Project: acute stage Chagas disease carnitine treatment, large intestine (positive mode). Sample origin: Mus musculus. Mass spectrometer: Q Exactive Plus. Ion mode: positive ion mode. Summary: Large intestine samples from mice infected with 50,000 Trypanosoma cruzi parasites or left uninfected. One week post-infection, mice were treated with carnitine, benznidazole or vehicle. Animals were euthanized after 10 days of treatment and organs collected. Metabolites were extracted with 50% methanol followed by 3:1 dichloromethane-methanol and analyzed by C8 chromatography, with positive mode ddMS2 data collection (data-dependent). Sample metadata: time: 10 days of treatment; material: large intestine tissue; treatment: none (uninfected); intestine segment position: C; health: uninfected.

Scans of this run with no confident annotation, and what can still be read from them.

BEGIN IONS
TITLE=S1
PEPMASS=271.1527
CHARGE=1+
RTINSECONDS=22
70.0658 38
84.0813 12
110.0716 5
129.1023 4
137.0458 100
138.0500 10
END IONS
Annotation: Low-mass fragments fit 110.0716 C5H8N3+, 84.0813 C5H10N+, 70.0658 C4H8N+. Commonly read as 70.0658 (proline immonium), though other structures fit. No confident formula. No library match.

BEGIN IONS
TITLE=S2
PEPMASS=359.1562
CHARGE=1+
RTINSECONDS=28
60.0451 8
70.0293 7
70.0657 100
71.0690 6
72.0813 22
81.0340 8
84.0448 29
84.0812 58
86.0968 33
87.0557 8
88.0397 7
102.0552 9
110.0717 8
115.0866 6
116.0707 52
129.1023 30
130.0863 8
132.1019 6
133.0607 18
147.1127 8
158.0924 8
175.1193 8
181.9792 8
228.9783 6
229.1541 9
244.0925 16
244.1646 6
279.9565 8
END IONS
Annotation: Low-mass fragments fit 158.0924 C6H12N3O2+, 147.1127 C6H15N2O2+, 116.0707 C5H10NO2+, 115.0866 C5H11N2O+, 102.0552 C4H8NO2+, 88.0397 C3H6NO2+, 87.0557 C3H7N2O+, 86.0968 C5H12N+, 84.0812 C5H10N+, 84.0448 C4H6NO+, 81.0340 C5H5O+, 72.0813 C4H10N+, 70.0657 C4H8N+, 70.0293 C3H4NO+, 60.0451 C2H6NO+. Commonly read as 86.0968 (leucine or isoleucine immonium), 84.0812 (lysine or pipecolate immonium), 84.0448 (glutamate or glutamine fragment), though other structures fit. Formula candidates: C14H23N4O7+ (score 0.25, explains 93%). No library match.

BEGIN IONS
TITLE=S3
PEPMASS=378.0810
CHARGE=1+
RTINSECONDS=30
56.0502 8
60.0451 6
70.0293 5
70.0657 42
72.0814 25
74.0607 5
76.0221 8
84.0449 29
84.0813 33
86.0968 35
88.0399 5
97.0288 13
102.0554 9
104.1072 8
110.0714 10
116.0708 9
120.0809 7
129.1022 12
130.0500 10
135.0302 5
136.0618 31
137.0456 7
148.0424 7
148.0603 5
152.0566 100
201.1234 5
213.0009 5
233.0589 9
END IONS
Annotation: Ion formula probably C11H17N5O8P+.
Peak formulas, by exact mass: m/z 56.0502 C3H6N+; m/z 60.0451 C2H6NO+; m/z 70.0293 C3H4NO+; m/z 70.0657 C4H8N+; m/z 72.0814 C4H10N+; m/z 74.0607 C3H8NO+; m/z 84.0449 C4H6NO+; m/z 84.0813 C5H10N+; m/z 86.0968 C5H12N+; m/z 88.0399 C3H6NO2+; m/z 97.0288 C5H5O2+; m/z 102.0554 C4H8NO2+; m/z 104.1072 C5H14NO+; m/z 110.0714 C5H8N3+; m/z 116.0708 C5H10NO2+; m/z 120.0809 C8H10N+; m/z 129.1022 C6H13N2O+; m/z 130.0500 C5H8NO3+; m/z 148.0603 C5H10NO4+; m/z 201.1234 C9H17N2O3+
Candidates for C11H16N5O8P [M+H]+, with the chance of each: COP(=O)(O)OCC1OC(n2cnc3c(=O)[nH]c(N)nc32)C(O)C1O: 8%; COP(=O)(O)OC1C(CO)OC(n2cnc3c(=O)[nH]c(N)nc32)C1O: 4%; something else: 88%

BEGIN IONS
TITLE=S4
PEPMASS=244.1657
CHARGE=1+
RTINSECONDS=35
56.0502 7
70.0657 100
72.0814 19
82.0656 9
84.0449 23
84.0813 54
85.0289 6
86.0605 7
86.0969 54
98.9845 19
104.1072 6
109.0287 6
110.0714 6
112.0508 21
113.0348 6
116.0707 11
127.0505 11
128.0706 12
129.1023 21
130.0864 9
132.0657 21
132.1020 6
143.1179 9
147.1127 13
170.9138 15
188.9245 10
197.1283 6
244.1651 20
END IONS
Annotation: Ion C11H22N3O3+, likely [M+H]+ of C11H21N3O3; structure open. Class: Carboxylic acids and derivatives.
Peak formulas, by exact mass: m/z 56.0502 C3H6N+; m/z 70.0657 C4H8N+; m/z 72.0814 C4H10N+; m/z 82.0656 C5H8N+; m/z 84.0449 C4H6NO+; m/z 84.0813 C5H10N+; m/z 85.0289 C4H5O2+; m/z 86.0605 C4H8NO+; m/z 86.0969 C5H12N+; m/z 104.1072 C5H14NO+; m/z 109.0287 C6H5O2+; m/z 110.0714 C5H8N3+; m/z 112.0508 C4H6N3O+; m/z 113.0348 C4H5N2O2+; m/z 116.0707 C5H10NO2+; m/z 127.0505 C5H7N2O2+; m/z 128.0706 C6H10NO2+; m/z 129.1023 C6H13N2O+; m/z 130.0864 C6H12NO2+; m/z 132.0657 C5H10NO3+; m/z 132.1020 C6H14NO2+; m/z 143.1179 C7H15N2O+; m/z 147.1127 C6H15N2O2+ loss of C5H7NO; m/z 197.1283 C10H17N2O2+ loss of CH5NO; m/z 244.1651 C11H22N3O3+ (precursor)
Candidates for C11H21N3O3 [M+H]+, with the chance of each: Lysylproline, NCCCCC(N)C(=O)N1CCCC1C(=O)O: 27%; prolyllysine, NCCCCC(NC(=O)C1CCCN1)C(=O)O: 8%; something else: 65%

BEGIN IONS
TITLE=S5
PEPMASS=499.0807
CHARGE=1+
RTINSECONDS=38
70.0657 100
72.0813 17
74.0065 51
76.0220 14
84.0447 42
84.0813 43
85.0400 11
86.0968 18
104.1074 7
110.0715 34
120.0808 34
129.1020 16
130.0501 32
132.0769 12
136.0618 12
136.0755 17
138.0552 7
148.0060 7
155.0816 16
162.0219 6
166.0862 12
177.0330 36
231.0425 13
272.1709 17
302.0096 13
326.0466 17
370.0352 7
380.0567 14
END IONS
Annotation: Low-mass fragments fit 130.0501 C5H8NO3+, 120.0808 C8H10N+, 110.0715 C5H8N3+, 104.1074 C5H14NO+, 86.0968 C5H12N+, 85.0400 C3H5N2O+, 84.0813 C5H10N+, 84.0447 C4H6NO+, 72.0813 C4H10N+, 70.0657 C4H8N+. Commonly read as 120.0808 (phenylalanine immonium), 110.0715 (histidine immonium), 86.0968 (leucine or isoleucine immonium), though other structures fit. No confident formula. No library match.

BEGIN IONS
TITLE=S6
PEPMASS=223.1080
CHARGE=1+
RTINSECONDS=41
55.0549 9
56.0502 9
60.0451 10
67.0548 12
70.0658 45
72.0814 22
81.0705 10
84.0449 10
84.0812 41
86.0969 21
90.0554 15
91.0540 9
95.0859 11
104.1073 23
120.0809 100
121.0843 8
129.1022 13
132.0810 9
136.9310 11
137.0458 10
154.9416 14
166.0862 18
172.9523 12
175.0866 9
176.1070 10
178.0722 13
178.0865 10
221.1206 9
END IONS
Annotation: Likely Glycyl-phenylalanine, NCC(=O)NC(Cc1ccccc1)C(=O)O or a close isomer (C11H14N2O3, [M+H]+). Class: Carboxylic acids and derivatives.
Peak formulas, by exact mass: m/z 55.0549 C4H7+; m/z 56.0502 C3H6N+; m/z 60.0451 C2H6NO+; m/z 67.0548 C5H7+; m/z 70.0658 C4H8N+; m/z 72.0814 C4H10N+; m/z 81.0705 C6H9+; m/z 84.0449 C4H6NO+; m/z 84.0812 C5H10N+; m/z 86.0969 C5H12N+; m/z 90.0554 C3H8NO2+; m/z 91.0540 C7H7+; m/z 95.0859 C7H11+; m/z 120.0809 C8H10N+; m/z 132.0810 C9H10N+ loss of C2H5NO3; m/z 166.0862 C9H12NO2+ loss of C2H3NO; m/z 175.0866 C10H11N2O+ loss of CH4O2; m/z 178.0865 C10H12NO2+ loss of CH3NO
Candidates for C11H14N2O3 [M+H]+, with the chance of each: Glycyl-phenylalanine, NCC(=O)NC(Cc1ccccc1)C(=O)O: 75%; something else: 25%

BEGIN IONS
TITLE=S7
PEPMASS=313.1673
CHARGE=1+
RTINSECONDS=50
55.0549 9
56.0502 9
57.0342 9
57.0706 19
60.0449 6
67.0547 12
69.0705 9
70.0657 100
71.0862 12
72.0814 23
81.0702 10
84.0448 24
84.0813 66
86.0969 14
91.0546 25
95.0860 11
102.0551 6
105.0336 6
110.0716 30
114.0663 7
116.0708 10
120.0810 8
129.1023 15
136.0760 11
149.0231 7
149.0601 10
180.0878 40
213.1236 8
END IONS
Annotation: Low-mass fragments fit 120.0810 C8H10N+, 116.0708 C5H10NO2+, 114.0663 C4H8N3O+, 110.0716 C5H8N3+, 102.0551 C4H8NO2+, 95.0860 C7H11+, 91.0546 C7H7+, 86.0969 C5H12N+, 84.0813 C5H10N+, 84.0448 C4H6NO+, 81.0702 C6H9+, 72.0814 C4H10N+, 71.0862 C5H11+, 70.0657 C4H8N+, 69.0705 C5H9+, 67.0547 C5H7+, 60.0449 C2H6NO+, 57.0706 C4H9+, 57.0342 C3H5O+, 56.0502 C3H6N+, 55.0549 C4H7+. Commonly read as 110.0716 (histidine immonium), 91.0546 (benzyl or tropylium), 84.0813 (lysine or pipecolate immonium), though other structures fit. No confident formula. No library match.

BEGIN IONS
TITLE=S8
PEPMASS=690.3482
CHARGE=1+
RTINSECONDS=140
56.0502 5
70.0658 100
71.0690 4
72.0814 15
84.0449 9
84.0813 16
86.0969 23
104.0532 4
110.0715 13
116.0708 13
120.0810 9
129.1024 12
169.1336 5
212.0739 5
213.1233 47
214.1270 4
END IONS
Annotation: Low-mass fragments fit 120.0810 C8H10N+, 116.0708 C5H10NO2+, 110.0715 C5H8N3+, 86.0969 C5H12N+, 84.0813 C5H10N+, 84.0449 C4H6NO+, 72.0814 C4H10N+, 70.0658 C4H8N+, 56.0502 C3H6N+. Commonly read as 86.0969 (leucine or isoleucine immonium), 84.0813 (lysine or pipecolate immonium), 70.0658 (proline immonium), though other structures fit. No confident formula. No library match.

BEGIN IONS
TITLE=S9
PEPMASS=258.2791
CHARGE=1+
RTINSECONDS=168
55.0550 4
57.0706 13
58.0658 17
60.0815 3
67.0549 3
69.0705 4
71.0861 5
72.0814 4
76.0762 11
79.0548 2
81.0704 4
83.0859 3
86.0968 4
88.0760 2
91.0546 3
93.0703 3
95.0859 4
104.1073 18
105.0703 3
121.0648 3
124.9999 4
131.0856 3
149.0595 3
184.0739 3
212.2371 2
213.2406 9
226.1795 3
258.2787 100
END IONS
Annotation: Ion formula probably C16H36NO+.
Peak formulas, by exact mass: m/z 55.0550 C4H7+; m/z 57.0706 C4H9+; m/z 58.0658 C3H8N+; m/z 60.0815 C3H10N+; m/z 67.0549 C5H7+; m/z 69.0705 C5H9+; m/z 71.0861 C5H11+; m/z 72.0814 C4H10N+; m/z 76.0762 C3H10NO+; m/z 81.0704 C6H9+; m/z 83.0859 C6H11+; m/z 86.0968 C5H12N+; m/z 88.0760 C4H10NO+; m/z 95.0859 C7H11+; m/z 104.1073 C5H14NO+; m/z 212.2371 C14H30N+ loss of C2H6O; m/z 258.2787 C16H36NO+ (precursor)

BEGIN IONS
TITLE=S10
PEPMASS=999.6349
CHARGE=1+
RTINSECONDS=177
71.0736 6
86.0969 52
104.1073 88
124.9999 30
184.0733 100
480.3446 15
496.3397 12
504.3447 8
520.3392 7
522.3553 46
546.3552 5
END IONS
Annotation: Ion formula probably C47H98N2NaO14P2+. Another ion of the same compound would help confirm this.
Peak formulas, by exact mass: m/z 86.0969 C5H12N+; m/z 104.1073 C5H14NO+

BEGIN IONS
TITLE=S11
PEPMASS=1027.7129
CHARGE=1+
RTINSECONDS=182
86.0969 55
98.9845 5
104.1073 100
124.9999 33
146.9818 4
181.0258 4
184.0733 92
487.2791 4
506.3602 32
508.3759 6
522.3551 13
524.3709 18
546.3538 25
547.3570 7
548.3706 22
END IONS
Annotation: Low-mass fragments fit 104.1073 C5H14NO+, 86.0969 C5H12N+. Commonly read as 104.1073 (choline), though other structures fit. No confident formula. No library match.

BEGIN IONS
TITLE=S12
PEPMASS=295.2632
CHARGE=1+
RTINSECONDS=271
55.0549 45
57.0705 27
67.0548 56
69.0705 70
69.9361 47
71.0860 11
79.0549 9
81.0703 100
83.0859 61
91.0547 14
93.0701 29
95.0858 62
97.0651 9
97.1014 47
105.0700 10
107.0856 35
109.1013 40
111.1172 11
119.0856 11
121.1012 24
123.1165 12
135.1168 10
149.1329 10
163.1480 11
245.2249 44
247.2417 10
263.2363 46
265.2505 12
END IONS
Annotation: Tentatively the lipid FA 18:1;O methyl ester (C19H36O3, [M+H-H2O]+).
Peak formulas, by exact mass: m/z 55.0549 C4H7+; m/z 57.0705 C4H9+; m/z 67.0548 C5H7+; m/z 69.0705 C5H9+; m/z 71.0860 C5H11+; m/z 79.0549 C6H7+; m/z 81.0703 C6H9+; m/z 83.0859 C6H11+; m/z 91.0547 C7H7+; m/z 93.0701 C7H9+; m/z 95.0858 C7H11+; m/z 97.0651 C6H9O+; m/z 97.1014 C7H13+; m/z 105.0700 C8H9+; m/z 107.0856 C8H11+; m/z 109.1013 C8H13+; m/z 111.1172 C8H15+; m/z 119.0856 C9H11+; m/z 121.1012 C9H13+; m/z 123.1165 C9H15+; m/z 135.1168 C10H15+; m/z 149.1329 C11H17+; m/z 163.1480 C12H19+; m/z 247.2417 C18H31+ loss of CH4O2; m/z 263.2363 C18H31O+ loss of CH4O

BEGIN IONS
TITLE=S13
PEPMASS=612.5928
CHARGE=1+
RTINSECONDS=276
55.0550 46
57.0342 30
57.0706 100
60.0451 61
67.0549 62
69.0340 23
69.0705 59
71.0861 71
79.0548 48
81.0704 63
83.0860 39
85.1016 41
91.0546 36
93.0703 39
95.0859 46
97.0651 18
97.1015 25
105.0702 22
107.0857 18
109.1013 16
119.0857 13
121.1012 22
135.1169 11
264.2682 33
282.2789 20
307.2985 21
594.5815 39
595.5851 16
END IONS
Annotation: Likely the lipid Cer 38:0;O3 (C38H77NO4, [M+H]+).
Peak formulas, by exact mass: m/z 55.0550 C4H7+; m/z 57.0342 C3H5O+; m/z 57.0706 C4H9+; m/z 60.0451 C2H6NO+; m/z 67.0549 C5H7+; m/z 69.0340 C4H5O+; m/z 69.0705 C5H9+; m/z 71.0861 C5H11+; m/z 79.0548 C6H7+; m/z 81.0704 C6H9+; m/z 83.0860 C6H11+; m/z 85.1016 C6H13+; m/z 91.0546 C7H7+; m/z 93.0703 C7H9+; m/z 95.0859 C7H11+; m/z 97.0651 C6H9O+; m/z 97.1015 C7H13+; m/z 105.0702 C8H9+; m/z 107.0857 C8H11+; m/z 109.1013 C8H13+; m/z 119.0857 C9H11+; m/z 121.1012 C9H13+; m/z 135.1169 C10H15+; m/z 264.2682 C18H34N+; m/z 282.2789 C18H36NO+; m/z 594.5815 C38H76NO3+ loss of H2O

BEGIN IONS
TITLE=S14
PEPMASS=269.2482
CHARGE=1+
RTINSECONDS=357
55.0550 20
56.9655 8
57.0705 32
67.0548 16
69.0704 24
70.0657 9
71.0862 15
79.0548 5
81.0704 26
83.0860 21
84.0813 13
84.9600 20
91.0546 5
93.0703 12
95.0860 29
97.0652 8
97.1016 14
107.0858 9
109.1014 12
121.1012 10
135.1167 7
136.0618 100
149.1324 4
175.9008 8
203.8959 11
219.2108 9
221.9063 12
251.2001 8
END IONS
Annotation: Low-mass fragments fit 109.1014 C8H13+, 97.1016 C7H13+, 97.0652 C6H9O+, 95.0860 C7H11+, 83.0860 C6H11+, 81.0704 C6H9+, 71.0862 C5H11+, 69.0704 C5H9+, 67.0548 C5H7+, 57.0705 C4H9+, 55.0550 C4H7+. No confident formula. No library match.

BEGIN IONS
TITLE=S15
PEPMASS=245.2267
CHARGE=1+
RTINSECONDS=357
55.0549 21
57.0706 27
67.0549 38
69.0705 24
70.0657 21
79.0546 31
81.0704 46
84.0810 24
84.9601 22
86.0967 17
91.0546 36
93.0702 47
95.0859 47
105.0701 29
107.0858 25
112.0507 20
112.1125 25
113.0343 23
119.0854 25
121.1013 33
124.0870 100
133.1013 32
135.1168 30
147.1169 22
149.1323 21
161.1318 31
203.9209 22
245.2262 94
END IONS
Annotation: Low-mass fragments fit 149.1323 C11H17+, 147.1169 C11H15+, 135.1168 C10H15+, 133.1013 C10H13+, 121.1013 C9H13+, 119.0854 C9H11+, 107.0858 C8H11+, 105.0701 C8H9+, 95.0859 C7H11+, 93.0702 C7H9+, 91.0546 C7H7+, 81.0704 C6H9+, 79.0546 C6H7+, 69.0705 C5H9+, 67.0549 C5H7+, 57.0706 C4H9+, 55.0549 C4H7+. Commonly read as 91.0546 (benzyl or tropylium), though other structures fit. No confident formula. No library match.
